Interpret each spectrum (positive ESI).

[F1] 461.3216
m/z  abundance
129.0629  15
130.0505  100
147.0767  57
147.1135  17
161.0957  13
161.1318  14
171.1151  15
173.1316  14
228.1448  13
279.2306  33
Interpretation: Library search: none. No confident formula. Low-mass fragments fit 173.1316 C13H17+, 161.1318 C12H17+, 147.0767 C5H11N2O3+, 130.0505 C5H8NO3+. Observed at 256 s.

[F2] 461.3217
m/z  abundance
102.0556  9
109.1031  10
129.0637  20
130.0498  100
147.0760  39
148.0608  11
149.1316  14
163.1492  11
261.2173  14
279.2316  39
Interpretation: Ion formula probably C23H45N2O7+. Class: Carboxylic acids and derivatives. Observed at 255 s.
Fragment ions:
- 102.0556 C4H8NO2+
- 130.0498 C5H8NO3+
- 147.0760 C5H11N2O3+
- 148.0608 C5H10NO4+
- 149.1316 C11H17+
- 261.2173 C13H29N2O3+
- 279.2316 C18H31O2+ loss of C5H14N2O5
Possible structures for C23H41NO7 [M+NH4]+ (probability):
- 2-(17-carboxyheptadecanoylamino)pentanedioic acid, O=C(O)CCCCCCCCCCCCCCCCC(=O)NC(CCC(=O)O)C(=O)O (0.30)
- something else (0.70)

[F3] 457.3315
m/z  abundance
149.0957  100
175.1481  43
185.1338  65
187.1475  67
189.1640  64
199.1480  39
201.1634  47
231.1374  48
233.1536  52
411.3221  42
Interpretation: C29H45O4+; most likely C29H44O4 as [M+H]+. No structure assigned. Observed at 382 s.
Fragment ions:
- 149.0957 C10H13O+
- 175.1481 C13H19+
- 187.1475 C14H19+
- 189.1640 C14H21+
- 199.1480 C15H19+
- 201.1634 C15H21+
- 231.1374 C15H19O2+
- 233.1536 C15H21O2+
Possible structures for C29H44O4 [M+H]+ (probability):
- 30-Norhederagenin, C=C1CCC2(C(=O)O)CCC3(C)C(=CCC4C5(C)CCC(O)C(C)(CO)C5CCC43C)C2C1 (0.11)
- CC(C)=CCCC1=C2C(CC3(C)C2CC(O)C2C4(C)CCC(O)C(C)C4CCC23C)OC1=O (0.04)
- something else (0.85)

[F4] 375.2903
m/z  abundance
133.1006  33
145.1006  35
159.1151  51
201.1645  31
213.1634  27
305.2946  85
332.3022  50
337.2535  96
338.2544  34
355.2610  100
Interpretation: Ion formula probably C24H39O3+. Observed at 332 s.

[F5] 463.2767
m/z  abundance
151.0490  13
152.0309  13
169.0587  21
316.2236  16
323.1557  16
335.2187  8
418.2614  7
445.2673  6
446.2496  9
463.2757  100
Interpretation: Ion formula probably C23H40N2NaO6+. Class: Carboxylic acids and derivatives. Observed at 302 s.
Fragment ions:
- 152.0309 C5H7NNaO3+
- 169.0587 C5H10N2NaO3+
- 316.2236 C18H31NNaO2+ loss of C5H9NO4
- 445.2673 C23H38N2NaO5+ loss of H2O
- 446.2496 C23H37NNaO6+ loss of NH3
- 463.2757 precursor

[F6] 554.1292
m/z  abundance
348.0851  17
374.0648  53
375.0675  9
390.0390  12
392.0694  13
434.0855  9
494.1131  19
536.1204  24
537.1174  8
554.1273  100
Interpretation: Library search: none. No confident formula. Precursor loses H2O to 536.1204, C6H12O6 to 374.0648. Observed at 221 s.

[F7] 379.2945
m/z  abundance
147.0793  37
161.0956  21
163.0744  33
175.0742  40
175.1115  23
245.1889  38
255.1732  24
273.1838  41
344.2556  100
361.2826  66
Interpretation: Ion formula probably C22H39N2O3+. Observed at 289 s.

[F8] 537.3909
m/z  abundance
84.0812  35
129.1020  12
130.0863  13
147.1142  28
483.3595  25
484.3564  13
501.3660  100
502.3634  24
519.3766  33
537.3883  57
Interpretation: Ion formula probably C30H53N2O6+. Class: Steroids and steroid derivatives. Observed at 240 s.
Fragment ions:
- 84.0812 C5H10N+
- 129.1020 C6H13N2O+
- 130.0863 C6H12NO2+
- 483.3595 C30H47N2O3+ loss of 3 H2O
- 501.3660 C30H49N2O4+ loss of 2 H2O
- 519.3766 C30H51N2O5+ loss of H2O
- 537.3883 precursor

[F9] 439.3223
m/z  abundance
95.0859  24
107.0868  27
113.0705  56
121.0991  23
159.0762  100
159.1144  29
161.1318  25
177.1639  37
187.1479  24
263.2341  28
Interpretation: Ion formula probably C29H43O3+. This scan alone may not settle the call. Some main peaks are unassigned, so the spectrum may be mixed. Observed at 395 s.

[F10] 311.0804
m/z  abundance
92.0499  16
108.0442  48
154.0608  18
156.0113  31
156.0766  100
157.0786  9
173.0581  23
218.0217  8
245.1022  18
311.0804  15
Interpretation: [M+H]+ of C12H14N4O4S, probably Sulfadimethoxine, COc1cc(NS(=O)(=O)c2ccc(N)cc2)nc(OC)n1. Class: Benzene and substituted derivatives. Observed at 230 s.
Fragment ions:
- 92.0499 C6H6N+ (piece *c1ccc(N)cc1)
- 108.0442 C6H6NO+
- 154.0608 C6H8N3O2+ (piece *Nc1cc(OC)nc(OC)n1)
- 156.0113 C6H6NO2S+ (piece *S(=O)(=O)c1ccc(N)cc1)
- 156.0766 C6H10N3O2+ (piece *Nc1cc(OC)nc(OC)n1)
- 173.0581 C9H7N3O+•
- 245.1022 C12H13N4O2+ loss of H2O2S
- 311.0804 precursor
Possible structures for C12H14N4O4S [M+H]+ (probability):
- Sulfadimethoxine, COc1cc(NS(=O)(=O)c2ccc(N)cc2)nc(OC)n1 (0.78)
- sulphamoprine, COc1cc(OC)nc(NS(=O)(=O)c2ccc(N)cc2)n1 (0.09)
- Sulfadoxine, COc1ncnc(NS(=O)(=O)c2ccc(N)cc2)c1OC (0.05)
- something else (0.08)

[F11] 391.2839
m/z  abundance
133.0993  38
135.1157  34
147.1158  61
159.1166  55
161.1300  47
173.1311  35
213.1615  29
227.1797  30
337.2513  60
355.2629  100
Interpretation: The ion is C24H39O4+. This scan alone may not settle the call. Observed at 291 s.

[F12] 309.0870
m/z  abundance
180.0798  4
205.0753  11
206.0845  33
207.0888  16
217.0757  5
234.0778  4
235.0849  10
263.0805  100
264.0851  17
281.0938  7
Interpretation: [M+H]+ of C17H12N2O4, probably Flazin, O=C(O)c1cc2c([nH]c3ccccc32)c(-c2ccc(CO)o2)n1. Class: Harmala alkaloids. Observed at 245 s.
Fragment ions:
- 205.0753 C14H9N2+ loss of C3H4O4
- 206.0845 C14H10N2+•
- 217.0757 C15H9N2+ loss of C2H4O4
- 263.0805 C16H11N2O2+ loss of CH2O2
Possible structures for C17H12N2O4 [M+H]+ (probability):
- Flazin, O=C(O)c1cc2c([nH]c3ccccc32)c(-c2ccc(CO)o2)n1 (0.81)
- something else (0.19)

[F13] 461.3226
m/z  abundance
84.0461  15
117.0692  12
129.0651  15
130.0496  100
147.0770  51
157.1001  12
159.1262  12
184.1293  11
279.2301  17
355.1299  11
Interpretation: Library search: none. No confident formula. Low-mass fragments fit 130.0496 C5H8NO3+, 129.0651 C5H9N2O2+, 117.0692 C9H9+. Observed at 250 s.

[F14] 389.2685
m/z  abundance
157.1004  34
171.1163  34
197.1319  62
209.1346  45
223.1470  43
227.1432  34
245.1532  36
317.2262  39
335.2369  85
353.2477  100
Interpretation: The ion is C24H37O4+. Observed at 292 s.

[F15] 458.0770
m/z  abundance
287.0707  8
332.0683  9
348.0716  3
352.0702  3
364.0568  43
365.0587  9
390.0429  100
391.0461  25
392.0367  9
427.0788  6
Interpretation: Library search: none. Tentative formulas, best first: C22H15F3N3O3S+ 0.55. Top candidate: [M+H]+ of C22H14F3N3O3S. Observed at 299 s.

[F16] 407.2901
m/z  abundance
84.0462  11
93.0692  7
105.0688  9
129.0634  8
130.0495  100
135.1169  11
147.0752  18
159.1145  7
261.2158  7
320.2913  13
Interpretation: C23H39N2O4+; most likely C23H38N2O4 as [M+H]+. No structure assigned. Class: Carboxylic acids and derivatives. This scan alone may not settle the call. Observed at 328 s.
Fragment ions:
- 93.0692 C7H9+
- 130.0495 C5H8NO3+
- 135.1169 C10H15+

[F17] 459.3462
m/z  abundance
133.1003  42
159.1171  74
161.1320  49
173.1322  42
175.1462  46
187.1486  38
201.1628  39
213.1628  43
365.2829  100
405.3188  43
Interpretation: C29H47O4+; most likely C29H46O4 as [M+H]+. No structure assigned. Observed at 385 s.
Fragment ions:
- 133.1003 C10H13+
- 159.1171 C12H15+
- 161.1320 C12H17+
- 173.1322 C13H17+
- 187.1486 C14H19+
- 201.1628 C15H21+
- 213.1628 C16H21+
- 365.2829 C26H37O+ loss of C3H10O3

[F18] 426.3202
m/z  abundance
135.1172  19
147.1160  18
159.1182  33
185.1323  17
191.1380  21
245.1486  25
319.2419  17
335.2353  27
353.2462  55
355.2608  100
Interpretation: The ion is C24H44NO5+. Observed at 292 s.

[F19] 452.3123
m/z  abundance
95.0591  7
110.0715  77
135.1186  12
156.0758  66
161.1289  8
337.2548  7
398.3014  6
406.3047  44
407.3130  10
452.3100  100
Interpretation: C24H42N3O5+; most likely C24H41N3O5 as [M+H]+. No structure assigned. This scan alone may not settle the call. Observed at 258 s.
Fragment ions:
- 110.0715 C5H8N3+
- 156.0758 C6H10N3O2+
- 161.1289 C7H17N2O2+
- 398.3014 C21H40N3O4+ loss of C3H2O
- 406.3047 C23H40N3O3+ loss of CH2O2
- 407.3130 C23H41N3O3+•
- 452.3100 precursor
Possible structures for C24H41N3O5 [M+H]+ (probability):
- O=C(O)CCCCCCCCCCCCCCCCC(=O)NC(Cc1cnc[nH]1)C(=O)O (in silico) (0.17)
- something else (0.83)

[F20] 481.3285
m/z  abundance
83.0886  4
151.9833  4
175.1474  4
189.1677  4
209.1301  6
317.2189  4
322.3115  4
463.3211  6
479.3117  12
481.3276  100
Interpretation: The ion is C29H46NaO4+. Another ion of the same compound would help confirm this. Observed at 381 s.

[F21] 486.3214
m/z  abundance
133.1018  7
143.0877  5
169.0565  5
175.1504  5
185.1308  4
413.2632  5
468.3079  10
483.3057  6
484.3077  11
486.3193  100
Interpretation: Ion formula probably C29H44NO5+. Observed at 257 s.

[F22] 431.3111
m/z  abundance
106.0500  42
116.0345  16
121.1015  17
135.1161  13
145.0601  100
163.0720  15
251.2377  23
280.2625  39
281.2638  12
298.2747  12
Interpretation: Tentatively N-3-hydroxy-13-methyl-hexadecanoyl glycyl-serine, CC(C)CCCCCCCCCCCC(O)CC(=O)NCC(=O)NC(CO)C(=O)O or a related isomer (C22H42N2O6, [M+H]+). Class: Carboxylic acids and derivatives. Observed at 391 s.
Fragment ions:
- 106.0500 C3H8NO3+
- 116.0345 C4H6NO3+
- 121.1015 C9H13+
- 135.1161 C10H15+
- 145.0601 C5H9N2O3+
- 163.0720 C5H11N2O4+
- 251.2377 C17H31O+ loss of C5H12N2O5
- 280.2625 C18H34NO+ loss of C4H9NO5
- 298.2747 C18H36NO2+ loss of C4H7NO4
Possible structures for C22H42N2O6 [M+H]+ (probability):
- N-3-hydroxy-13-methyl-hexadecanoyl glycyl-serine, CC(C)CCCCCCCCCCCC(O)CC(=O)NCC(=O)NC(CO)C(=O)O (0.62)
- CCCCCCCCCCCCCCC(O)CC(=O)NCC(=O)NC(CO)C(=O)O (in silico) (0.04)
- something else (0.34)

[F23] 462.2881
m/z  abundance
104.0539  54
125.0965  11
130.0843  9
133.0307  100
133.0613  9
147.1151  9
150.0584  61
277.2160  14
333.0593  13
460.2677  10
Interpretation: Ion formula probably C23H44NO6S+. This scan alone may not settle the call. Observed at 229 s.

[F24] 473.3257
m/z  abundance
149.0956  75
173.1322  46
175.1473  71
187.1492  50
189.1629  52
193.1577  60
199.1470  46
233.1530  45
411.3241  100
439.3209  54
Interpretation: Ion formula probably C29H45O5+. Observed at 382 s.
Fragment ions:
- 149.0956 C10H13O+
- 173.1322 C13H17+
- 175.1473 C13H19+
- 189.1629 C14H21+
- 193.1577 C13H21O+
- 199.1470 C15H19+
- 233.1530 C15H21O2+
- 411.3241 C28H43O2+ loss of CH2O3

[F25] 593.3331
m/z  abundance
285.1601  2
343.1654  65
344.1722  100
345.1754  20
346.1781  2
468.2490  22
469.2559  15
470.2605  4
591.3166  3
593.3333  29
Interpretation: C33H45N4O6+; most likely C33H44N4O6 as [M+H]+. No structure assigned. Class: Tetrapyrroles and derivatives. Observed at 248 s.
Fragment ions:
- 343.1654 C19H23N2O4+
- 344.1722 C19H24N2O4+•
- 468.2490 C26H34N3O5+ loss of C7H11NO
- 593.3333 precursor
Possible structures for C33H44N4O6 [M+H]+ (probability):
- CCC1=C(C)C(Cc2[nH]c(C=C3N=C(CC4NC(=O)C(C)C4CC)C(C)=C3CCC(=O)O)c(CCC(=O)O)c2C)NC1=O (in silico) (0.16)
- something else (0.84)

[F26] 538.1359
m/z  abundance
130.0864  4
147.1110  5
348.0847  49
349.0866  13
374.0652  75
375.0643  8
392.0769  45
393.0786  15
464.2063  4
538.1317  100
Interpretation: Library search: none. No confident formula. Precursor loses C6H10O4 to 392.0769. Low-mass fragments fit 130.0864 C6H12NO2+. Observed at 226 s.

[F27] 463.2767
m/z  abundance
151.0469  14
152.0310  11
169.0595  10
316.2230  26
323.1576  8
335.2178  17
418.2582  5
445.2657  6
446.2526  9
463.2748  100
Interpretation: Ion formula probably C23H40N2NaO6+. Class: Carboxylic acids and derivatives. Observed at 297 s.
Fragment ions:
- 151.0469 C5H8N2NaO2+
- 152.0310 C5H7NNaO3+
- 316.2230 C18H31NNaO2+ loss of C5H9NO4
- 323.1576 C14H24N2NaO5+ loss of C9H16O
- 445.2657 C23H38N2NaO5+ loss of H2O
- 446.2526 C23H37NNaO6+ loss of NH3
- 463.2748 precursor

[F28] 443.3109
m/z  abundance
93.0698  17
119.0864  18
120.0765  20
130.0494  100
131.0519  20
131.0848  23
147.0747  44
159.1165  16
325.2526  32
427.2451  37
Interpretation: Ion formula probably C23H43N2O6+. Observed at 305 s.

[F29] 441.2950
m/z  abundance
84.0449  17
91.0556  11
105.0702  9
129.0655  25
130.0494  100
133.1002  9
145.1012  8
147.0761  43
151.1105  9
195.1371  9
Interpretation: C23H41N2O6+; most likely C23H40N2O6 as [M+H]+. No structure assigned. Class: Carboxylic acids and derivatives. Observed at 297 s.
Fragment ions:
- 84.0449 C4H6NO+
- 105.0702 C8H9+
- 129.0655 C5H9N2O2+
- 130.0494 C5H8NO3+
- 133.1002 C10H13+
- 145.1012 C11H13+
- 147.0761 C5H11N2O3+
- 195.1371 C12H19O2+

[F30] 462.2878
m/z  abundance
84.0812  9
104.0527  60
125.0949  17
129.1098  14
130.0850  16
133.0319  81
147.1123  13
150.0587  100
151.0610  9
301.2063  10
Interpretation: Ion formula probably C23H44NO6S+. Observed at 231 s.
Fragment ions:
- 84.0812 C5H10N+
- 104.0527 C4H10NS+
- 133.0319 C5H9O2S+
- 150.0587 C5H12NO2S+

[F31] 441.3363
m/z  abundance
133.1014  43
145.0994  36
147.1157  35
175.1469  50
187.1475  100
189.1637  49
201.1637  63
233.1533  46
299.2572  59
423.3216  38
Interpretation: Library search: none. No confident formula. Low-mass fragments fit 133.1014 C10H13+. Observed at 366 s.

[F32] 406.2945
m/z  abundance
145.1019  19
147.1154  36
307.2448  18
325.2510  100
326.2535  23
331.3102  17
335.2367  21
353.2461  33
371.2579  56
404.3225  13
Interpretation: Ion formula probably C24H40NO4+. This scan alone may not settle the call. Observed at 343 s.
Fragment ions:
- 145.1019 C11H13+
- 325.2510 C23H33O+ loss of CH7NO3
- 335.2367 C24H31O+ loss of H9NO3
- 353.2461 C24H33O2+ loss of 2 H2O + NH3
- 371.2579 C24H35O3+ loss of H2O + NH3
Possible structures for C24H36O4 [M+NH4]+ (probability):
- 3,12-Diketocholanic acid, CC(CCC(=O)O)C1CCC2C3CCC4CC(=O)CCC4(C)C3CC(=O)C12C (0.34)
- 3,7-Diketocholanic acid, CC(CCC(=O)O)C1CCC2C3C(=O)CC4CC(=O)CCC4(C)C3CCC12C (0.06)
- something else (0.60)

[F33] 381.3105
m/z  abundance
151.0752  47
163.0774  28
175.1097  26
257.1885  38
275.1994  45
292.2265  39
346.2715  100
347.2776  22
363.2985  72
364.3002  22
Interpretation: The ion is C22H41N2O3+. This scan alone may not settle the call. Observed at 304 s.

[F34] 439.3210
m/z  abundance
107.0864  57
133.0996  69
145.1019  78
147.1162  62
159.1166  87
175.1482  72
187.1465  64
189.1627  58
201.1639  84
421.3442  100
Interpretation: Ion formula probably C29H43O3+. This scan alone may not settle the call. Observed at 389 s.
Fragment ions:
- 107.0864 C8H11+
- 145.1019 C11H13+
- 147.1162 C11H15+
- 159.1166 C12H15+
- 175.1482 C13H19+
- 189.1627 C14H21+
- 201.1639 C15H21+

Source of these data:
Organism: Mus musculus
MS platform: impact
Run details: method: C18 RP-UHPLC, Bruker Maxis Impact, positive ESI; health: healthy; material: caecum tissue; extract: methanol-water (1:1)
Dataset: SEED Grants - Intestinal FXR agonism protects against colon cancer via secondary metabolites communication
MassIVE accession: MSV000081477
